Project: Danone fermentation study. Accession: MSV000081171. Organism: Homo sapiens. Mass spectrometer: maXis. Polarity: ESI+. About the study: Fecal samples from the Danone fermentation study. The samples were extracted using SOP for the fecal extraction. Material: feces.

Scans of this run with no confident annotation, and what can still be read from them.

{"id": "F1", "rtSeconds": 32, "precursorMz": 203.1393, "mz": [132.1011, 203.1385, 158.1174, 157.1354, 156.1371, 175.0273, 86.0958, 144.1018, 133.1113, 158.0603, 158.1432, 152.0306, 133.0461, 185.0500], "height": [100, 57, 45, 38, 10, 10, 9, 9, 8, 8, 7, 6, 6, 5], "assignment": ["C6H14NO2+ loss of C3H5NO", "C9H19N2O3+ precursor", "C8H16NO2+ loss of CH3NO", "", "", "", "C5H12N+", "C7H14NO2+ loss of C2H5NO", "", "", "", "", "", ""]}
Result: Likely formula C9H18N2O3 ([M+H]+, ion C9H19N2O3+). Estimated probability 0.90.
Chance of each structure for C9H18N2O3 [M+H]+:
26% Ala-Leu, CC(C)CC(NC(=O)C(C)N)C(=O)O
15% Ala-Ile, CCC(C)C(NC(=O)C(C)N)C(=O)O
59% something else

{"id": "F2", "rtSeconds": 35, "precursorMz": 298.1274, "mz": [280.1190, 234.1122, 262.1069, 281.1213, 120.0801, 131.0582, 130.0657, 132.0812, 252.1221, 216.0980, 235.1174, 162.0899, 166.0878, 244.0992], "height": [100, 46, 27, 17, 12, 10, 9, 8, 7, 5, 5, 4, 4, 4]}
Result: The ion is C14H20NO6+. This scan alone may not settle the call.

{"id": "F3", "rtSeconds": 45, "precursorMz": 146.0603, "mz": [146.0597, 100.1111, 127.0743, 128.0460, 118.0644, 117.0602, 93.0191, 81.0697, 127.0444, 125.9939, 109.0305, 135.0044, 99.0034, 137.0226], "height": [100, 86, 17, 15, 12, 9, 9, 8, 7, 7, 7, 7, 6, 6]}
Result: Ion formula probably C9H8NO+. This scan alone may not settle the call.

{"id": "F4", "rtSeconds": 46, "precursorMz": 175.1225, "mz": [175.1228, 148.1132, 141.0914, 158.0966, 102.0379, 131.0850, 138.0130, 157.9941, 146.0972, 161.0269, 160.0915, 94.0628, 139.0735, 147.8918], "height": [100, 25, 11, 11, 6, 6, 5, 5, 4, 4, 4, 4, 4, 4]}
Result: The ion is C11H15N2+. May be an in-source fragment.

{"id": "F5", "rtSeconds": 56, "precursorMz": 519.2152, "mz": [188.0707, 205.0974, 337.1087, 189.0759, 320.6795, 339.0518, 146.0582, 159.0918, 390.0301, 144.0798, 170.0606, 399.1046, 334.0878, 256.0711], "height": [100, 100, 43, 30, 14, 12, 12, 12, 11, 11, 11, 11, 10, 9], "assignment": ["C11H10NO2+", "", "C20H18ClN2O+", "", "", "C18H12ClN2O3+", "C7H6N4+•", "C10H11N2+", "", "C10H10N+", "C8H11ClN2+•", "", "", "C13H10N3O3+"]}
Result: Ion formula probably C29H32ClN4O3+. Estimated probability 0.53.

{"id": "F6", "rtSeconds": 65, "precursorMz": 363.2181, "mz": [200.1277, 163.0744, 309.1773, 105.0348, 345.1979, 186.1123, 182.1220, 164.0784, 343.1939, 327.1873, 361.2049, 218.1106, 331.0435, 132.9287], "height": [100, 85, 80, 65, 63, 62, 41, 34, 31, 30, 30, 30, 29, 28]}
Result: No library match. Formula: undetermined.

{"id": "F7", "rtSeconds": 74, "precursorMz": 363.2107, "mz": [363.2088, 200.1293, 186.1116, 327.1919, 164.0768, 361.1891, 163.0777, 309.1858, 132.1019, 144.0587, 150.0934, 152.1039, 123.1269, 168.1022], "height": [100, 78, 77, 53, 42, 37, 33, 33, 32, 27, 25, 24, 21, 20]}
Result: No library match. Formula: undetermined. Low-mass fragments fit 168.1022 C9H14NO2+, 132.1019 C6H14NO2+.

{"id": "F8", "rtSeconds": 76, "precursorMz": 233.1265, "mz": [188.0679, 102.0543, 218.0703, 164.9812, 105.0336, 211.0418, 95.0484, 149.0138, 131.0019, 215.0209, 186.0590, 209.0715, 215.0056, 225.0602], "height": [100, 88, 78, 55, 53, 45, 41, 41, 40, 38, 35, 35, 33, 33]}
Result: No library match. Formula: undetermined. Precursor loses C2H7N to 188.0679. Low-mass fragments fit 102.0543 C4H8NO2+.

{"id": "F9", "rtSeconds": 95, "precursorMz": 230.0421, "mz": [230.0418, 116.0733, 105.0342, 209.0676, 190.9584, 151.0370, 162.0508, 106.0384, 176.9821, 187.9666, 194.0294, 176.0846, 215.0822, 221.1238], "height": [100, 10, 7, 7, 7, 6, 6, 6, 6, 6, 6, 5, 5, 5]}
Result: The ion is C10H9NNaO4+. Another ion of the same compound would help confirm this.

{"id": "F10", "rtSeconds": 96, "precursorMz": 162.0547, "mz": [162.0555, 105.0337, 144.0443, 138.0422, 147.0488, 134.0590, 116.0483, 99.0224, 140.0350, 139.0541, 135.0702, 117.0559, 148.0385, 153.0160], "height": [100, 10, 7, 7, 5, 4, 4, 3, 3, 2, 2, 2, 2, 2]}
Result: The ion is C9H8NO2+. May be an in-source fragment.

{"id": "F11", "rtSeconds": 98, "precursorMz": 437.0949, "mz": [230.0395, 231.0470, 334.0960, 233.0802, 139.0446, 317.0452, 233.0485, 421.1518, 234.0821, 282.0388, 235.0868, 345.0568, 336.1094, 162.0520], "height": [100, 20, 18, 13, 10, 9, 8, 8, 8, 7, 7, 7, 6, 6], "assignment": ["", "", "", "C13H13O4+", "", "", "", "", "", "C15H8NO5+", "C15H11N2O+", "C15H14NaO8+ loss of C5H4N2", "", "C7H9NNaO2+"]}
Result: Likely formula C10H9NO4 ([2M+Na]+, ion C20H18N2NaO8+). Another ion of the same compound would help confirm this. Estimated probability 0.83.

{"id": "F12", "rtSeconds": 104, "precursorMz": 123.0432, "mz": [123.0429, 95.0484, 96.0546, 113.9660, 82.0752, 115.0153, 99.9513, 88.0235, 105.0461, 108.9508, 90.9472, 95.0842], "height": [100, 47, 9, 8, 8, 8, 8, 7, 5, 5, 4, 4], "assignment": ["C7H7O2+ precursor", "C6H7O+ loss of CO", "", "", "", "", "", "", "", "", "", ""]}
Result: Ion formula probably C7H7O2+. This scan alone may not settle the call. Estimated probability 0.73.
Chance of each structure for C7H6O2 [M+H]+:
17% 4-hydroxybenzaldehyde, O=Cc1ccc(O)cc1
83% something else

{"id": "F13", "rtSeconds": 128, "precursorMz": 450.2108, "mz": [195.0647, 450.2127, 391.1383, 151.0385, 196.0689, 263.1369, 296.1946, 448.2351, 233.0742, 116.0696, 251.1234, 421.1703, 248.1086, 292.0908], "height": [100, 56, 30, 29, 15, 14, 12, 11, 10, 10, 9, 9, 9, 9], "assignment": ["C10H11O4+", "C23H32NO8+ precursor", "C20H23O8+ loss of C3H9N", "C8H7O3+", "", "", "", "", "", "C5H10NO2+", "", "", "", ""]}
Result: Likely formula C23H32NO8 ([M]+, ion C23H32NO8+). This scan alone may not settle the call. Estimated probability 0.77.
Chance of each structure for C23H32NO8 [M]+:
14% COc1cc(C(O)C(CO)Oc2ccc(C(=O)OCC[N+](C)(C)C)cc2OC)ccc1O (in silico)
86% something else

{"id": "F14", "rtSeconds": 142, "precursorMz": 332.2180, "mz": [149.0589, 201.1244, 173.1258, 105.0322, 199.1411, 150.0625, 171.1463, 330.2102, 213.1604, 207.0972, 207.1244, 132.0739, 204.0975, 222.1280], "height": [100, 12, 10, 7, 7, 6, 4, 3, 3, 3, 3, 2, 2, 2], "assignment": ["C9H9O2+", "C12H15N3+•", "", "", "", "", "", "", "", "", "", "", "", ""]}
Result: Likely formula C15H29N3O5 ([M+H]+, ion C15H30N3O5+). This scan alone may not settle the call. Estimated probability 0.91.
Chance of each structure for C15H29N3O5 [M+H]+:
14% Ser-Leu-Leu, CC(C)CC(NC(=O)C(CC(C)C)NC(=O)C(N)CO)C(=O)O
4% Ser-Ile-Leu, CCC(C)C(NC(=O)C(N)CO)C(=O)NC(CC(C)C)C(=O)O
4% Ser-Leu-Ile, CCC(C)C(NC(=O)C(CC(C)C)NC(=O)C(N)CO)C(=O)O
3% Ser-Ile-Ile, CCC(C)C(NC(=O)C(NC(=O)C(N)CO)C(C)CC)C(=O)O
75% something else

{"id": "F15", "rtSeconds": 143, "precursorMz": 226.1064, "mz": [180.1021, 208.0951, 207.1371, 148.0738, 150.0916, 209.0985, 120.0798, 108.0464, 105.0323, 181.1026, 167.1163, 101.0609, 187.0280, 195.0899], "height": [100, 90, 16, 16, 12, 12, 11, 11, 10, 10, 9, 9, 8, 8], "assignment": ["C10H14NO2+ loss of CH2O2", "C11H14NO3+ loss of H2O", "", "", "C9H12NO+ loss of C2H4O3", "", "C8H10N+", "", "C7H5O+", "", "", "", "", ""]}
Result: Ion formula probably C11H16NO4+. Estimated probability 0.88.

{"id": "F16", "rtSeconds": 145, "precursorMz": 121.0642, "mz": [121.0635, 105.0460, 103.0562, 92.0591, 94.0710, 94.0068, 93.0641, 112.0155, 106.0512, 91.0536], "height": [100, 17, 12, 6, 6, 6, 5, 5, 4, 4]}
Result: Ion formula probably C8H9O+.

{"id": "F17", "rtSeconds": 148, "precursorMz": 186.1124, "mz": [186.1115, 126.0917, 98.0939, 153.0550, 162.0669, 107.0846, 125.0933, 148.0900, 81.0705, 131.9548, 139.1132, 115.9373, 88.0360, 121.0626], "height": [100, 79, 6, 5, 5, 5, 5, 5, 5, 4, 4, 4, 4, 4], "assignment": ["C9H16NO3+ precursor", "C7H12NO+ loss of C2H4O2", "", "", "", "C8H11+ loss of CH5NO3", "", "", "C6H9+", "", "", "", "", ""]}
Result: Likely formula C9H15NO3 ([M+H]+, ion C9H16NO3+). Estimated probability 0.81.

{"id": "F18", "rtSeconds": 148, "precursorMz": 213.1474, "mz": [135.1160, 195.1374, 213.1456, 177.1253, 133.0977, 149.1346, 163.0692, 196.1426, 195.1018, 125.0599, 139.0734, 194.1229, 167.0730, 107.0850], "height": [100, 34, 26, 18, 10, 8, 8, 7, 7, 7, 6, 5, 5, 5], "assignment": ["C10H15+ loss of C2H6O3", "C12H19O2+ loss of H2O", "C12H21O3+ precursor", "", "", "", "", "", "", "C7H9O2+ loss of C5H12O", "", "", "", "C8H11+"]}
Result: Likely formula C12H20O3 ([M+H]+, ion C12H21O3+). This scan alone may not settle the call. Estimated probability 0.91.
Chance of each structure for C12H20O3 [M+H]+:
44% cucurbic acid, CCC=CCC1C(O)CCC1CC(=O)O
4% CCC=CCC1CCC(O)C1CC(=O)O
3% CCCCCC12OC(=O)CC1CCC2O
49% something else

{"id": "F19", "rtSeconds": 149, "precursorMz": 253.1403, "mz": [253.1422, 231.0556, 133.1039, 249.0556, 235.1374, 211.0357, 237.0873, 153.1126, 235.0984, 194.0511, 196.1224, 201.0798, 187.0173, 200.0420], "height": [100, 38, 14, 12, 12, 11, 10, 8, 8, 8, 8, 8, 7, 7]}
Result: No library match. Formula: undetermined. Low-mass fragments fit 153.1126 C7H13N4+.

{"id": "F20", "rtSeconds": 152, "precursorMz": 442.2691, "mz": [442.2668, 206.1170, 277.1939, 276.2041, 278.1914, 440.1946, 149.0602, 159.0974, 199.1926, 389.0999, 425.2398, 180.0888, 185.0885, 338.1757], "height": [100, 68, 19, 17, 12, 10, 9, 9, 8, 8, 8, 7, 7, 7], "assignment": ["C25H36N3O4+ precursor", "C12H16NO2+", "C21H25+", "", "", "", "C9H9O2+", "", "", "", "", "C9H12N2O2+•", "", "C21H24NO3+"]}
Result: Ion formula probably C25H36N3O4+. Estimated probability 0.57.

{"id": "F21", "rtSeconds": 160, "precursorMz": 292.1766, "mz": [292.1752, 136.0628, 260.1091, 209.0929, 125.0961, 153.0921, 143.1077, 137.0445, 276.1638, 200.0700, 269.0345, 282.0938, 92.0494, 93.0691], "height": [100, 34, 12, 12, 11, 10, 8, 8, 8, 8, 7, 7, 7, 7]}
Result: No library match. Formula: undetermined. Low-mass fragments fit 125.0961 C8H13O+, 93.0691 C7H9+, 92.0494 C6H6N+.

{"id": "F22", "rtSeconds": 162, "precursorMz": 146.0594, "mz": [146.0592, 118.0644, 117.0592, 91.0580, 118.0868, 122.0173, 128.0685, 119.0699], "height": [100, 74, 4, 3, 3, 3, 2, 2], "assignment": ["C9H8NO+ precursor", "C8H8N+ loss of CO", "", "", "", "", "", ""]}
Result: The ion is C9H8NO+. This scan alone may not settle the call. Estimated probability 0.96.

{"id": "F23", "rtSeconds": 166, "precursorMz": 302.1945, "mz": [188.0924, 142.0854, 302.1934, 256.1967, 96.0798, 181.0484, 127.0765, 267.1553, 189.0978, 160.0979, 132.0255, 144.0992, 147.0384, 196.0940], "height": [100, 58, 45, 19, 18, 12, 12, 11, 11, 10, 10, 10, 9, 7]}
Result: Ion formula probably C15H28NO5+. This scan alone may not settle the call.

{"id": "F24", "rtSeconds": 172, "precursorMz": 164.0699, "mz": [136.0760, 164.0699, 105.0329, 160.0700, 91.0596, 162.0520, 148.0579, 135.0691, 149.0562, 156.0470, 123.0720, 137.0333, 149.1388, 100.9871], "height": [100, 72, 12, 7, 6, 6, 6, 5, 4, 4, 4, 4, 4, 4], "assignment": ["C8H10NO+ loss of CO", "C9H10NO2+ precursor", "C7H5O+ loss of C2H5NO", "", "", "", "", "", "", "", "", "", "", ""]}
Result: Likely formula C9H9NO2 ([M+H]+, ion C9H10NO2+). Estimated probability 0.71.
Chance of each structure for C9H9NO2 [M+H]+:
10% 2-methyl-2,3-dihydrofuro[3,2-b]pyridine-6-carbaldehyde, CC1Cc2ncc(C=O)cc2O1
9% 7-amino-2,3-dihydro-1-benzofuran-4-carbaldehyde, Nc1ccc(C=O)c2c1OCC2
7% 1-methyl-4,5-dihydroindole-2,3-dione, CN1C(=O)C(=O)C2=C1C=CCC2
4% 5-hydroxy-2,3-dihydroindole-1-carbaldehyde, O=CN1CCc2cc(O)ccc21
70% something else

{"id": "F25", "rtSeconds": 181, "precursorMz": 319.1536, "mz": [123.0439, 283.1314, 173.0952, 107.0480, 124.0468, 284.1372, 301.1438, 133.0642, 161.0958, 145.0629, 137.0596, 175.0750, 147.0791, 149.0570], "height": [100, 36, 20, 14, 8, 6, 6, 5, 4, 3, 3, 3, 3, 3], "assignment": ["C7H7O2+", "C18H19O3+ loss of 2 H2O", "C12H13O+", "C7H7O+", "", "", "C18H21O4+ loss of H2O", "C9H9O+", "", "", "", "", "", ""]}
Result: Tentatively 4-Hydroxyenterodiol, OCC(Cc1cccc(O)c1)C(CO)Cc1ccc(O)c(O)c1 or a related isomer (C18H22O5, [M+H]+). Class: Dibenzylbutane lignans. Estimated probability 0.50.

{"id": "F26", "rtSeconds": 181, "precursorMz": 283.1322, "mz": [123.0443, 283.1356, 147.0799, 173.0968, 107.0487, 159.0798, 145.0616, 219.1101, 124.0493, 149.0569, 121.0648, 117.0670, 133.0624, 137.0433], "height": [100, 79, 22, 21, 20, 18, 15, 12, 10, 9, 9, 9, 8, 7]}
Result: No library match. Formula: undetermined. Low-mass fragments fit 123.0443 C7H7O2+, 121.0648 C8H9O+.

{"id": "F27", "rtSeconds": 182, "precursorMz": 301.1429, "mz": [123.0436, 283.1334, 173.0963, 107.0474, 284.1437, 209.1184, 175.0724, 267.1599, 124.0473, 149.0589, 133.0657, 135.0786, 174.0934, 184.0751], "height": [100, 33, 20, 19, 13, 11, 10, 9, 9, 7, 7, 6, 5, 4], "assignment": ["C7H7O2+", "C18H19O3+ loss of H2O", "C12H13O+", "", "", "", "", "", "", "C9H9O2+", "", "", "", ""]}
Result: Ion formula probably C18H21O4+. Another ion of the same compound would help confirm this. Estimated probability 0.87.

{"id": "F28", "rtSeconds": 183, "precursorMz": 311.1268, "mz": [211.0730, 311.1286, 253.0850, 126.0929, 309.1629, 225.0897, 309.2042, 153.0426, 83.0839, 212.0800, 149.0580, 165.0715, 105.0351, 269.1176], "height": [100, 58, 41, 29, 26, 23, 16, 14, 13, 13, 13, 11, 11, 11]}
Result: The ion is C19H19O4+. This scan alone may not settle the call. Some main peaks are unassigned, so the spectrum may be mixed.

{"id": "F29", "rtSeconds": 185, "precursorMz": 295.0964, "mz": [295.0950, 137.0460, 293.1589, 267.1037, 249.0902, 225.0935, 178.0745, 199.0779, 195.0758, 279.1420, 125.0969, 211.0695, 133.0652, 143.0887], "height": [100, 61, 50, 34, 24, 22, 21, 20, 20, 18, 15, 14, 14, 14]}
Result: Ion formula probably C18H15O4+.
